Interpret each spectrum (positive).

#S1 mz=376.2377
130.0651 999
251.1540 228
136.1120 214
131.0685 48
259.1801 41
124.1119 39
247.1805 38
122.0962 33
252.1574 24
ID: Tentative formulas, best first: C24H30N3O+ 0.83. Top candidate: [M+H]+ of C24H29N3O. Under C24H30N3O+: peaks explained: 259.1801 C16H23N2O+, 251.1540 C17H19N2+, 136.1120 C9H14N+, 130.0651 C9H8N+. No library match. It comes off at 360 s.

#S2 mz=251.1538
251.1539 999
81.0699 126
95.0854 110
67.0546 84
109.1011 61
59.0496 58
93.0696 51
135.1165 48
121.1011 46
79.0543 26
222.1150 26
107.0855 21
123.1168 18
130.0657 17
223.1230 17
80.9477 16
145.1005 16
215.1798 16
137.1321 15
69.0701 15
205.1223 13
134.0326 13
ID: Tentative composition C17H19N2+. It comes off at 360 s.
Assigned peaks: 67.0546 C5H7+ | 69.0701 C5H9+ | 79.0543 C6H7+ | 81.0699 C6H9+ | 93.0696 C7H9+ | 95.0854 C7H11+ | 107.0855 C8H11+ | 109.1011 C8H13+ | 121.1011 C9H13+ | 123.1168 C9H15+ | 130.0657 C9H8N+ | 135.1165 C10H15+ | 145.1005 C11H13+ | 222.1150 C15H14N2+• | 223.1230 C15H15N2+ loss of C2H4 | 251.1539 C17H19N2+ precursor

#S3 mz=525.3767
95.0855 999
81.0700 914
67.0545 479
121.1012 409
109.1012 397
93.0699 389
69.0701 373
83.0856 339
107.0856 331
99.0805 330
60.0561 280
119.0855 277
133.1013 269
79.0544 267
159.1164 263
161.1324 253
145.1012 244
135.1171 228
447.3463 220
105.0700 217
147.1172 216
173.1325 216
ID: Tentative composition C30H53O7+. It comes off at 361 s.
Assigned peaks: 67.0545 C5H7+ | 69.0701 C5H9+ | 79.0544 C6H7+ | 81.0700 C6H9+ | 83.0856 C6H11+ | 93.0699 C7H9+ | 95.0855 C7H11+ | 99.0805 C6H11O+ | 105.0700 C8H9+ | 107.0856 C8H11+ | 109.1012 C8H13+ | 119.0855 C9H11+ | 121.1012 C9H13+ | 133.1013 C10H13+ | 135.1171 C10H15+ | 145.1012 C11H13+ | 147.1172 C11H15+ | 159.1164 C12H15+ | 161.1324 C12H17+ | 173.1325 C13H17+ | 447.3463 C28H47O4+ loss of C2H6O3
Structure candidates for C30H52O7 [M+H]+, most likely first: Cubensic acid, CCC(C)CC(C=C(C)C(O)C(C)C=CC(O)C(C)C=CC(O)C(C)C=C(C)C(O)C(C)C(=O)O)CO 10% | none of these 90%

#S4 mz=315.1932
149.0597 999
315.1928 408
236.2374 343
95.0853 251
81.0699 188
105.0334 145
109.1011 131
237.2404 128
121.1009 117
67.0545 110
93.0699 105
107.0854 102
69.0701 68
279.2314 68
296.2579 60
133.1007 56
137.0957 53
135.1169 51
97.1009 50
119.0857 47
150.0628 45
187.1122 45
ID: C20H27O3+; most likely C20H26O3 as [M+H]+. No structure assigned. It comes off at 362 s.
Assigned peaks: 67.0545 C5H7+ | 69.0701 C5H9+ | 81.0699 C6H9+ | 93.0699 C7H9+ | 95.0853 C7H11+ | 97.1009 C7H13+ | 105.0334 C7H5O+ | 107.0854 C8H11+ | 109.1011 C8H13+ | 119.0857 C9H11+ | 121.1009 C9H13+ | 133.1007 C10H13+ | 135.1169 C10H15+ | 137.0957 C9H13O+ | 149.0597 C9H9O2+ | 187.1122 C13H15O+ | 315.1928 C20H27O3+ precursor
Structure candidates for C20H26O3 [M+H]+, most likely first: CC(C)c1ccc2c(c1)C(=O)CC1C(C)(C(=O)O)CCCC21C 25% | CC(C)c1ccc2c(c1)C(=O)CC1C(C)(OC=O)CCCC21C 12% | C=C(CO)c1ccc2c(c1)CCC1C(C)(C(=O)O)CCCC21C 7% | Estradiol acetate, CC(=O)Oc1ccc2c(c1)CCC1C2CCC2(C)C(O)CCC12 5% | CC(C)c1c(O)ccc2c1C=CC1C(C)(C(=O)O)CCCC21C 3% | none of these 48%

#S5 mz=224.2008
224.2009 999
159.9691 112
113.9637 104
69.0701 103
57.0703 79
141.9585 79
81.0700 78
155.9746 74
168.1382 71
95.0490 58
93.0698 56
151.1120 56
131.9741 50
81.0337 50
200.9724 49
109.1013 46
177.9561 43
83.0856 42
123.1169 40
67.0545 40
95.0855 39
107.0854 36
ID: Ion formula C14H26NO+; adduct and structure open. It comes off at 363 s.
Assigned peaks: 57.0703 C4H9+ | 67.0545 C5H7+ | 69.0701 C5H9+ | 81.0337 C5H5O+ | 81.0700 C6H9+ | 83.0856 C6H11+ | 93.0698 C7H9+ | 95.0490 C6H7O+ | 95.0855 C7H11+ | 107.0854 C8H11+ | 109.1013 C8H13+ | 123.1169 C9H15+ | 151.1120 C10H15O+ loss of C4H11N | 168.1382 C10H18NO+ loss of C4H8 | 224.2009 C14H26NO+ precursor

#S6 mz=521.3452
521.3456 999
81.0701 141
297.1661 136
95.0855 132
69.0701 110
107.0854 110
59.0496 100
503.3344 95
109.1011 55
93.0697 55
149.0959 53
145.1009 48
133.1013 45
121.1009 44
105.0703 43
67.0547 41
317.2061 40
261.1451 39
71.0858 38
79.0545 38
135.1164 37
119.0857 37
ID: Tentative composition C30H49O7+. It comes off at 363 s.
Assigned peaks: 59.0496 C3H7O+ | 67.0547 C5H7+ | 69.0701 C5H9+ | 71.0858 C5H11+ | 79.0545 C6H7+ | 81.0701 C6H9+ | 93.0697 C7H9+ | 95.0855 C7H11+ | 105.0703 C8H9+ | 107.0854 C8H11+ | 109.1011 C8H13+ | 119.0857 C9H11+ | 121.1009 C9H13+ | 133.1013 C10H13+ | 135.1164 C10H15+ | 145.1009 C11H13+ | 149.0959 C10H13O+ | 503.3344 C30H47O6+ loss of H2O | 521.3456 C30H49O7+ precursor
Structure candidates for C30H48O7 [M+H]+, most likely first: Platicodigenin, CC1(C)CCC2(C(=O)O)C(O)CC3(C)C(=CCC4C5(C)CC(O)C(O)C(CO)(CO)C5CCC43C)C2C1 10% | none of these 90%

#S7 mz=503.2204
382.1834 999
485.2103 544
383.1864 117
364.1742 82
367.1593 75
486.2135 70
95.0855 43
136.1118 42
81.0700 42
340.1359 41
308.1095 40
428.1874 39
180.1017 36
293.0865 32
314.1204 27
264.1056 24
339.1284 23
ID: Precursor loses H2O to 485.2103. Tentative formulas, best first: C26H35N2O6S+ 0.45. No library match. It comes off at 364 s.

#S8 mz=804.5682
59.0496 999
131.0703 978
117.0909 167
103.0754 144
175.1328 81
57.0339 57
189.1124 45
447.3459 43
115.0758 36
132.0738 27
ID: Tentative composition C39H82NO15+. It comes off at 364 s.
Assigned peaks: 57.0339 C3H5O+ | 59.0496 C3H7O+ | 103.0754 C5H11O2+ | 117.0909 C6H13O2+ | 131.0703 C6H11O3+ | 175.1328 C9H19O3+ | 189.1124 C9H17O4+
Structure candidates for C39H78O15 [M+NH4]+, most likely first: CC(O)COC(C)COC(C)COC(C)COC(C)COC(C)COC(C)COC(C)COC(C)COC(C)COC(C)COC(C)COC(C)C(=O)O (in silico) 11% | CC(O)COC(C)COC(C)COC(C)COC(C)COC(C)COC(C)COC(C)COC(C)COC(C)COC(C)COC(C)COCCC(=O)O 6% | none of these 83%

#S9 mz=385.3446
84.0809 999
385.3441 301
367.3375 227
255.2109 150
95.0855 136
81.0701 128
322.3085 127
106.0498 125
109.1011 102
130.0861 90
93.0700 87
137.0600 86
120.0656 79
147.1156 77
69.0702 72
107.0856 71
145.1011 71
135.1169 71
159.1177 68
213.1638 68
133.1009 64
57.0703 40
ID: C22H45N2O3+; most likely C22H44N2O3 as [M+H]+. No structure assigned. Likely class: Carboxylic acids and derivatives. It comes off at 365 s.
Assigned peaks: 57.0703 C4H9+ | 69.0702 C5H9+ | 81.0701 C6H9+ | 84.0809 C5H10N+ | 93.0700 C7H9+ | 95.0855 C7H11+ | 106.0498 C3H8NO3+ | 107.0856 C8H11+ | 109.1011 C8H13+ | 120.0656 C4H10NO3+ | 130.0861 C6H12NO2+ | 133.1009 C10H13+ | 135.1169 C10H15+ | 137.0600 C8H9O2+ | 145.1011 C11H13+ | 159.1177 C12H15+ | 322.3085 C21H40NO+ loss of CH5NO2 | 385.3441 C22H45N2O3+ precursor
Structure candidates for C22H44N2O3 [M+H]+, most likely first: 2-amino-6-(hexadecanoylamino)hexanoic acid, CCCCCCCCCCCCCCCC(=O)NCCCCC(N)C(=O)O 14% | none of these 86%

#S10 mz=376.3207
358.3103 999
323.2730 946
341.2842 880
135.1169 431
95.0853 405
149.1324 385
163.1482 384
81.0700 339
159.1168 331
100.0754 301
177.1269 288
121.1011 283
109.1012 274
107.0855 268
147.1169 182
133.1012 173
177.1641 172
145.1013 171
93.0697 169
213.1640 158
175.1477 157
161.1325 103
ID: Tentatively CC(CCC(N)=O)C1CCC2C3CCC4CC(O)CCC4(C)C3CCC12C or a related isomer (C24H41NO2, [M+H]+). Likely class: Steroids and steroid derivatives. It comes off at 367 s.
Assigned peaks: 81.0700 C6H9+ | 93.0697 C7H9+ | 95.0853 C7H11+ | 100.0754 C5H10NO+ | 107.0855 C8H11+ | 109.1012 C8H13+ | 121.1011 C9H13+ | 133.1012 C10H13+ | 135.1169 C10H15+ | 145.1013 C11H13+ | 147.1169 C11H15+ | 149.1324 C11H17+ | 159.1168 C12H15+ | 161.1325 C12H17+ | 163.1482 C12H19+ | 175.1477 C13H19+ | 177.1269 C12H17O+ | 177.1641 C13H21+ | 323.2730 C24H35+ loss of 2 H2O + NH3 | 341.2842 C24H37O+ loss of H2O + NH3 | 358.3103 C24H40NO+ loss of H2O
Structure candidates for C24H41NO2 [M+H]+, most likely first: CC(CCC(N)=O)C1CCC2C3CCC4CC(O)CCC4(C)C3CCC12C 36% | CC(CCC(N)=O)C1CCC2C3C(O)CC4CCCCC4(C)C3CCC12C 13% | none of these 51%

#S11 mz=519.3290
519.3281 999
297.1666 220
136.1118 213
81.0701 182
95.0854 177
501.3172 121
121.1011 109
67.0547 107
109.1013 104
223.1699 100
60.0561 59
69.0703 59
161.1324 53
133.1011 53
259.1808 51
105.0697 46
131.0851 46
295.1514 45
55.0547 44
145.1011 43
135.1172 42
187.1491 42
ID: Precursor loses H2O to 501.3172. Low-mass fragments fit 161.1324 C12H17+, 145.1011 C11H13+, 136.1118 C9H14N+, 135.1172 C10H15+, 133.1011 C10H13+, 131.0851 C10H11+, 121.1011 C9H13+, 109.1013 C8H13+, 105.0697 C8H9+, 95.0854 C7H11+, 81.0701 C6H9+, 69.0703 C5H9+, 67.0547 C5H7+, 55.0547 C4H7+. Tentative formulas, best first: C25H47N2O9+ 0.19. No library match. It comes off at 367 s.

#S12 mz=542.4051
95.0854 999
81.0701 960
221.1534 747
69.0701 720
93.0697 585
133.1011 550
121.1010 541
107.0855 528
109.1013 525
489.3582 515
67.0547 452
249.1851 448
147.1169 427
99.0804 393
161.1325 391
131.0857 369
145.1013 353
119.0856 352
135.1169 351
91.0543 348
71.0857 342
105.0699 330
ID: Tentative composition C30H56NO7+. This spectrum alone may not be enough to confirm it. It comes off at 367 s.
Assigned peaks: 67.0547 C5H7+ | 69.0701 C5H9+ | 71.0857 C5H11+ | 81.0701 C6H9+ | 91.0543 C7H7+ | 93.0697 C7H9+ | 95.0854 C7H11+ | 99.0804 C6H11O+ | 105.0699 C8H9+ | 107.0855 C8H11+ | 109.1013 C8H13+ | 119.0856 C9H11+ | 121.1010 C9H13+ | 131.0857 C10H11+ | 133.1011 C10H13+ | 135.1169 C10H15+ | 145.1013 C11H13+ | 147.1169 C11H15+ | 161.1325 C12H17+ | 221.1534 C14H21O2+ | 249.1851 C16H25O2+ | 489.3582 C30H49O5+ loss of 2 H2O + NH3

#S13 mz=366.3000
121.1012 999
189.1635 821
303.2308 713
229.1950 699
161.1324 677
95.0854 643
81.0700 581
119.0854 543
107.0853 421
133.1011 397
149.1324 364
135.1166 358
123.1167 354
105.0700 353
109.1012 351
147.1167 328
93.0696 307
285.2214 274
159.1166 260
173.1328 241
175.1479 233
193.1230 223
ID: C22H40NO3+; most likely C22H36O3 as [M+NH4]+. No structure assigned. It comes off at 368 s.
Assigned peaks: 81.0700 C6H9+ | 93.0696 C7H9+ | 95.0854 C7H11+ | 105.0700 C8H9+ | 107.0853 C8H11+ | 109.1012 C8H13+ | 119.0854 C9H11+ | 121.1012 C9H13+ | 123.1167 C9H15+ | 133.1011 C10H13+ | 135.1166 C10H15+ | 147.1167 C11H15+ | 149.1324 C11H17+ | 159.1166 C12H15+ | 161.1324 C12H17+ | 173.1328 C13H17+ | 175.1479 C13H19+ | 189.1635 C14H21+ | 193.1230 C12H17O2+ | 285.2214 C20H29O+ loss of C2H11NO2 | 303.2308 C20H31O2+ loss of C2H9NO

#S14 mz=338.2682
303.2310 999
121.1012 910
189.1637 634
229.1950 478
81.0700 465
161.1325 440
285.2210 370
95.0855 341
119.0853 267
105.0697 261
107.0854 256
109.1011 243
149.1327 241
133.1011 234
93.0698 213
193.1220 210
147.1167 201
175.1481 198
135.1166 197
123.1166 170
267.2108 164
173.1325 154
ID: C20H36NO3+; most likely C20H32O3 as [M+NH4]+. No structure assigned. It comes off at 369 s.
Assigned peaks: 81.0700 C6H9+ | 93.0698 C7H9+ | 95.0855 C7H11+ | 105.0697 C8H9+ | 107.0854 C8H11+ | 109.1011 C8H13+ | 119.0853 C9H11+ | 121.1012 C9H13+ | 123.1166 C9H15+ | 133.1011 C10H13+ | 135.1166 C10H15+ | 147.1167 C11H15+ | 149.1327 C11H17+ | 161.1325 C12H17+ | 173.1325 C13H17+ | 175.1481 C13H19+ | 189.1637 C14H21+ | 193.1220 C12H17O2+ | 229.1950 C17H25+ | 267.2108 C20H27+ loss of H9NO3 | 285.2210 C20H29O+ loss of 2 H2O + NH3 | 303.2310 C20H31O2+ loss of H2O + NH3

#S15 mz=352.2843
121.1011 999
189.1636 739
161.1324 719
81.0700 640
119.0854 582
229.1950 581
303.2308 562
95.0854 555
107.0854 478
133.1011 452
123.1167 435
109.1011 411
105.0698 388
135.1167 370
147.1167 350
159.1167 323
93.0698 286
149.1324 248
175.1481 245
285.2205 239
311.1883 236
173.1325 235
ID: C21H38NO3+; most likely C21H34O3 as [M+NH4]+. No structure assigned. It comes off at 369 s.
Assigned peaks: 81.0700 C6H9+ | 93.0698 C7H9+ | 95.0854 C7H11+ | 105.0698 C8H9+ | 107.0854 C8H11+ | 109.1011 C8H13+ | 119.0854 C9H11+ | 121.1011 C9H13+ | 123.1167 C9H15+ | 133.1011 C10H13+ | 135.1167 C10H15+ | 147.1167 C11H15+ | 149.1324 C11H17+ | 159.1167 C12H15+ | 161.1324 C12H17+ | 173.1325 C13H17+ | 175.1481 C13H19+ | 189.1636 C14H21+ | 285.2205 C20H29O+ loss of CH9NO2 | 303.2308 C20H31O2+ loss of CH7NO

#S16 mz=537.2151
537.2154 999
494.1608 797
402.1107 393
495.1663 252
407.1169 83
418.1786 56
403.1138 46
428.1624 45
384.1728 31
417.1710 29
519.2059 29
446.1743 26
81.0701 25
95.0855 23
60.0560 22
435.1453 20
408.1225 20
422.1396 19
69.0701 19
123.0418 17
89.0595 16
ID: C31H31FN2NaO4+; most likely C31H31FN2O4 as [M+Na]+. No structure assigned. This ion alone may not settle the call. It comes off at 369 s.
Assigned peaks: 407.1169 C24H17FN2NaO2+ | 494.1608 C28H24FN2NaO4+• | 537.2154 C31H31FN2NaO4+ precursor

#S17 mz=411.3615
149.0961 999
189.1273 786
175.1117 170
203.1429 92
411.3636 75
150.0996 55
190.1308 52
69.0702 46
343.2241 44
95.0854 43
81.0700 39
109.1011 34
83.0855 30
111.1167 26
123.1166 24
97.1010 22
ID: Tentatively CC(C)=CCCC(C)CCCC(C)=CCCC1(C)CCc2cc(C)c(C)c(C)c2O1 or a related isomer (C29H46O, [M+H]+). Likely class: Prenol lipids. It comes off at 369 s.
Assigned peaks: 69.0702 C5H9+ | 95.0854 C7H11+ | 149.0961 C10H13O+ | 175.1117 C12H15O+ | 189.1273 C13H17O+ | 203.1429 C14H19O+ | 411.3636 C29H47O+ precursor
Structure candidates, most likely first: CC(C)=CCCC(C)CCCC(C)=CCCC1(C)CCc2cc(C)c(C)c(C)c2O1 as [M+H]+ 9% | CC(C)=CCCC(C)CCCC(C)CCCC1(C)CCc2c(C)c(O)c(C)c(C)c2O1 as [M+H-H2O]+ 6% | CC(C)=CCCC(C)CCCC(C)=CCCC1(C)CCc2c(C)cc(C)c(C)c2O1 as [M+H]+ (in silico) 3% | none of these 82%

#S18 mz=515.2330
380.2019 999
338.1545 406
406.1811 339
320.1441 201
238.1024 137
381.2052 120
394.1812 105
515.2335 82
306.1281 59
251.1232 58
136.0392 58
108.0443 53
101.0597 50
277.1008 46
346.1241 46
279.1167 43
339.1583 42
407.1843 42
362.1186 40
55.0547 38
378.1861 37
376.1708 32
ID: C31H32FN2O4+; most likely C31H31FN2O4 as [M+H]+. No structure assigned. It comes off at 370 s.
Assigned peaks: 101.0597 C5H9O2+ | 108.0443 C6H6NO+ | 136.0392 C7H6NO2+ | 238.1024 C16H13FN+ | 251.1232 C18H16F+ | 346.1241 C22H17FNO2+ | 515.2335 C31H32FN2O4+ precursor
Structure candidates for C31H31FN2O4 [M+H]+, most likely first: CC(C)c1c(C(=O)Nc2ccc(O)cc2)c(-c2ccccc2)c(-c2ccc(F)cc2)n1CCCCC(=O)O (in silico) 16% | none of these 84%

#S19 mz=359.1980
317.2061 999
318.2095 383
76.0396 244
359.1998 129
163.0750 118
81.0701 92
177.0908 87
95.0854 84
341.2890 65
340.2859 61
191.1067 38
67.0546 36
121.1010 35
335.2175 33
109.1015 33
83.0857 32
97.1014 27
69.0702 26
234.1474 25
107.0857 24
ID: Ion formula C20H32KO3+; adduct and structure open. This ion alone may not settle the call. Much of the strong signal is not assigned to this ion. It comes off at 370 s.

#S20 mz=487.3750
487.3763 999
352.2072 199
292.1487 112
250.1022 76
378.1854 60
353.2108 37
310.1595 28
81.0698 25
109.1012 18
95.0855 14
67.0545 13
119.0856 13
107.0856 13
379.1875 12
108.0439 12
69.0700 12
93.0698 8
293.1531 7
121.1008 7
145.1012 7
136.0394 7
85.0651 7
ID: Low-mass fragments fit 119.0856 C9H11+, 109.1012 C8H13+, 107.0856 C8H11+, 95.0855 C7H11+, 81.0698 C6H9+, 69.0700 C5H9+, 67.0545 C5H7+. Formula: undetermined. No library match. It comes off at 371 s.

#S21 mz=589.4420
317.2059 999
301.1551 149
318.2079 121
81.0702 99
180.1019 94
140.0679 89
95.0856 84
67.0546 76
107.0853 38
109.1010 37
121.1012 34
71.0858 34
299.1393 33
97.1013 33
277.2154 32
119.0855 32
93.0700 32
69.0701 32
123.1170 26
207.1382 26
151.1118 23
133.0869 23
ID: Low-mass fragments fit 95.0856 C7H11+, 81.0702 C6H9+, 67.0546 C5H7+. Tentative formulas, best first: C31H61N2O8+ 0.33. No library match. It comes off at 371 s.

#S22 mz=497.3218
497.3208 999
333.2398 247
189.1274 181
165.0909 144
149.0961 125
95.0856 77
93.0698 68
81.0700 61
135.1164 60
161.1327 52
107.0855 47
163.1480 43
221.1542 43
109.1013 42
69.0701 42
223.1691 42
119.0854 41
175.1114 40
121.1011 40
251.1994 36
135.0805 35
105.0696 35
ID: Low-mass fragments fit 163.1480 C12H19+, 161.1327 C12H17+, 135.1164 C10H15+, 121.1011 C9H13+, 119.0854 C9H11+, 109.1013 C8H13+, 107.0855 C8H11+, 105.0696 C8H9+, 95.0856 C7H11+, 93.0698 C7H9+, 81.0700 C6H9+, 69.0701 C5H9+. Tentative formulas, best first: C26H45N2O7+ 0.28. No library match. It comes off at 372 s.

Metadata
Source: Homo sapiens
Acquired on: Q Exactive
Method: C18 RP UHPLC positive, Q Exactive
Treatment: stored dry (no buffer)
Material: stool
Study: Neurogerm Core buffer-stored samples.
